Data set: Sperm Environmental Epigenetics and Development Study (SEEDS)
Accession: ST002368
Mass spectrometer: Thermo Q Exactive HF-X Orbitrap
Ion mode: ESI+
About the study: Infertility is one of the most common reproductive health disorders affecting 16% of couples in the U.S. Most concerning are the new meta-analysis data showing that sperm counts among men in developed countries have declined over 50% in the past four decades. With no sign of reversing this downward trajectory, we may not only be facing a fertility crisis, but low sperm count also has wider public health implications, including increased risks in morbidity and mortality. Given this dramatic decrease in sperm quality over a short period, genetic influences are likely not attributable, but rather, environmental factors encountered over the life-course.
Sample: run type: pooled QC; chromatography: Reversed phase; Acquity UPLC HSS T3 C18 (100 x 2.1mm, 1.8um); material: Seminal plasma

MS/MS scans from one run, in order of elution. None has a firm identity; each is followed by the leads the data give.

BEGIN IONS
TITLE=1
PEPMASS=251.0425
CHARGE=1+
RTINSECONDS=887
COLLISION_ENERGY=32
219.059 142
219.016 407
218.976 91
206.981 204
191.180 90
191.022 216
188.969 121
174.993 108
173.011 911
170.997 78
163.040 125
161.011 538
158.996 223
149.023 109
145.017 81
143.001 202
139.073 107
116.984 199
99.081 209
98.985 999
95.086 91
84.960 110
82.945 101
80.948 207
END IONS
Reads as metal adduct ion. The spectrum may be mixed.

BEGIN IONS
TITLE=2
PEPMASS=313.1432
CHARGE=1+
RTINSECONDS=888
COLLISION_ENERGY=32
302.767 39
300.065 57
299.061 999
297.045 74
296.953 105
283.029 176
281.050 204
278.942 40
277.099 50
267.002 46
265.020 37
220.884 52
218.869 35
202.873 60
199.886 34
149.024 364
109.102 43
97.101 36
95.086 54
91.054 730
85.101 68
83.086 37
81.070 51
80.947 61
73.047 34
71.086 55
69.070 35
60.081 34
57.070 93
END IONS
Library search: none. Formula: undetermined. Low-mass fragments fit 91.054 C7H7+, 85.101 C6H13+, 81.070 C6H9+, 71.086 C5H11+, 57.070 C4H9+. Possible markers: 91.054 (benzyl or tropylium). The spectrum may be mixed.

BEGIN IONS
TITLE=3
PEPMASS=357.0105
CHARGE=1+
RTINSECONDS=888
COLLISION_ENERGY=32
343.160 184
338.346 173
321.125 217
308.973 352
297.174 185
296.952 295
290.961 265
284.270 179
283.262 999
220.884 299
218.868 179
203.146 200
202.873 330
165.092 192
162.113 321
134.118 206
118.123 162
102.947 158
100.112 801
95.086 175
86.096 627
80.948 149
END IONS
Reads as inorganic or metal-containing ion. A better scan would help confirm this.

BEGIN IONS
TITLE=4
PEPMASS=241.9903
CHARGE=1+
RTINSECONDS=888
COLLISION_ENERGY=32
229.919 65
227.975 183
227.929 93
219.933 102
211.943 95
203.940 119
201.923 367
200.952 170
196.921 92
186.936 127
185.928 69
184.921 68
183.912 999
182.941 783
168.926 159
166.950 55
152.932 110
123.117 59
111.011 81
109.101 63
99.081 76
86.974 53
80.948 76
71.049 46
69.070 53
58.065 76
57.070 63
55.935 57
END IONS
Reads as inorganic or metal-containing ion.

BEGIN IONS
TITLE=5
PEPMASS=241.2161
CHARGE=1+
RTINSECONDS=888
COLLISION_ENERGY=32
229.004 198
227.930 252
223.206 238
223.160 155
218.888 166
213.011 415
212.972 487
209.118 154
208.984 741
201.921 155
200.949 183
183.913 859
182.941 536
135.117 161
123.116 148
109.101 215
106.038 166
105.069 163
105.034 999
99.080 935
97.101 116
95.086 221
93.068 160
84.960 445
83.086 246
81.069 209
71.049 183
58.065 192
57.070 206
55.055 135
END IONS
C15H29O2+; most likely C15H28O2 as [M+H]+. No structure assigned. The spectrum may be mixed.

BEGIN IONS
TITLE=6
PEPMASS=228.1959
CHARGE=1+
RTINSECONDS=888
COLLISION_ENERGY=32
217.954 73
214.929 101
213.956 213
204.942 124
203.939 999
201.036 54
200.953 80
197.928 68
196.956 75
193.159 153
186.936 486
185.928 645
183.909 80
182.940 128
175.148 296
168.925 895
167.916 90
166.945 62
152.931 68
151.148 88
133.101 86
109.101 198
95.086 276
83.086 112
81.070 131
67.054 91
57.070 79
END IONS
Best ion formula, uncertain: C13H26NO2+. The call may need more than this one scan. Some main peaks are unassigned, so the spectrum may be mixed. The spectrum may be mixed.

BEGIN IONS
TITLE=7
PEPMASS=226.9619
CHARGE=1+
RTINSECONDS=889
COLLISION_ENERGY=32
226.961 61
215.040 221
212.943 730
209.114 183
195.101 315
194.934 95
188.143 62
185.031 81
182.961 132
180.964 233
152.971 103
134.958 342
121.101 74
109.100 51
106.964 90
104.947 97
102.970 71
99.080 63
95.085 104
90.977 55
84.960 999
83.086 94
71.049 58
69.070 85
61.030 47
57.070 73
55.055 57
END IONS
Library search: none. Formula: undetermined. The spectrum may be mixed.

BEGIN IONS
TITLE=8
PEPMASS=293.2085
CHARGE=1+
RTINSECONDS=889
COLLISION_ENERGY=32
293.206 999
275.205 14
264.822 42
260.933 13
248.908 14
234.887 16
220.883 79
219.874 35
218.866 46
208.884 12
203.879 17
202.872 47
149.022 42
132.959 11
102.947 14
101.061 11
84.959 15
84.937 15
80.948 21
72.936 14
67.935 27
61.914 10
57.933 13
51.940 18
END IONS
Reads as inorganic or metal-containing ion.

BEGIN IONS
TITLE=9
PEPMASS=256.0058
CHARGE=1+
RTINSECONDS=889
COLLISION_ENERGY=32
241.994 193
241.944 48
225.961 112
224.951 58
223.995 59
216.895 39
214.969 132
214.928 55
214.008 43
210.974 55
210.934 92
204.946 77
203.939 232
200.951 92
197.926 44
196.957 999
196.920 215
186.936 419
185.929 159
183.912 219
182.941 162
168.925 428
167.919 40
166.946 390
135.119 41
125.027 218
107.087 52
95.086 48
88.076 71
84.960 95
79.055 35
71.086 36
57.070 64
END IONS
Reads as inorganic or metal-containing ion.

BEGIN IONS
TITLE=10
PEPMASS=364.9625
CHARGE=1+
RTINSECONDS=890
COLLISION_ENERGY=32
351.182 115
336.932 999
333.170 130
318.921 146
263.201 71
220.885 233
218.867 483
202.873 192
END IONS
Reads as inorganic or metal-containing ion.

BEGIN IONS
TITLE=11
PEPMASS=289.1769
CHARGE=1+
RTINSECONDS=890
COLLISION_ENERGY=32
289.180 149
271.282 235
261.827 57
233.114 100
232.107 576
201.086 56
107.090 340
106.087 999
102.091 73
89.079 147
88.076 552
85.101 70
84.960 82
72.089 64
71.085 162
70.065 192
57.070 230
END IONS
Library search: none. Formula: undetermined. Low-mass fragments fit 106.087 C4H12NO2+, 102.091 C5H12NO+, 88.076 C4H10NO+, 85.101 C6H13+, 71.085 C5H11+, 70.065 C4H8N+, 57.070 C4H9+. Possible markers: 70.065 (proline immonium). The spectrum may be mixed.

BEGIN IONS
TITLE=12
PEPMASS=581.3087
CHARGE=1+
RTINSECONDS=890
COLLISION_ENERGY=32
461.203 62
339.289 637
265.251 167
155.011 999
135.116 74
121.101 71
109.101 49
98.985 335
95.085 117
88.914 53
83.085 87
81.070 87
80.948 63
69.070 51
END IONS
Tentatively the lipid LPI 18:1 (C27H51O12P, [M+H-H2O]+).
Annotated peaks: 69.070 = C5H9+ | 81.070 = C6H9+ | 83.085 = C6H11+ | 95.085 = C7H11+ | 98.985 = H4O4P+ | 109.101 = C8H13+ | 121.101 = C9H13+ | 155.011 = C3H8O5P+ | 339.289 = C21H39O3+

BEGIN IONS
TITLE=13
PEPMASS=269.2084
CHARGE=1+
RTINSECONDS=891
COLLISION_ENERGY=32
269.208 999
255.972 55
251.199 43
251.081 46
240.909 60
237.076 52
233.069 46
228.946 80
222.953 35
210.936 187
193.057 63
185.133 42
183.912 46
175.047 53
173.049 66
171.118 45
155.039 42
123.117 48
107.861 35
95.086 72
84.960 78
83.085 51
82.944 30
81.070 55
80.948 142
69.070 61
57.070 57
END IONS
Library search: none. Formula: undetermined. Low-mass fragments fit 69.070 C5H9+, 57.070 C4H9+. The spectrum may be mixed.

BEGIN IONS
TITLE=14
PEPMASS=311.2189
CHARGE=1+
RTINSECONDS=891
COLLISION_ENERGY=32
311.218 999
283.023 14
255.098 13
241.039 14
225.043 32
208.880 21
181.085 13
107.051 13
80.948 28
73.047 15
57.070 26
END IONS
Reads as siloxane background ion.

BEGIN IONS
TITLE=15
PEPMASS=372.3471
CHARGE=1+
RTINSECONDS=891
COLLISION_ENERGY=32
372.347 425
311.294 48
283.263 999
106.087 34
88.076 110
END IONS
Likely 2-hexadecanoyloxyethyl-(2-hydroxyethyl)-dimethylazanium, CCCCCCCCCCCCCCCC(=O)OCC[N+](C)(C)CCO or a close isomer (C22H46NO3, [M]+).
Annotated peaks: 88.076 = C4H10NO+ | 283.263 = C18H35O2+ | 311.294 = C20H39O2+ | 372.347 = C22H46NO3+ (precursor)
Chance of each structure for C22H46NO3 [M]+: 2-hexadecanoyloxyethyl-(2-hydroxyethyl)-dimethylazanium, CCCCCCCCCCCCCCCC(=O)OCC[N+](C)(C)CCO 0.70 | none of these 0.30

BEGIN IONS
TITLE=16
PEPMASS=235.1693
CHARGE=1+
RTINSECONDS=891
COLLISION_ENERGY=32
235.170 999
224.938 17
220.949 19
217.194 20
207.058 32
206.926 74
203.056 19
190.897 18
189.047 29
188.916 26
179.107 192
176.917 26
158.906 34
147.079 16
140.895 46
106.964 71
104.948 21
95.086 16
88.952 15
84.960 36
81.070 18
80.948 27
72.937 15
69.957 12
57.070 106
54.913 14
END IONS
Ion formula C15H23O2+; adduct and structure open. The spectrum may be mixed.
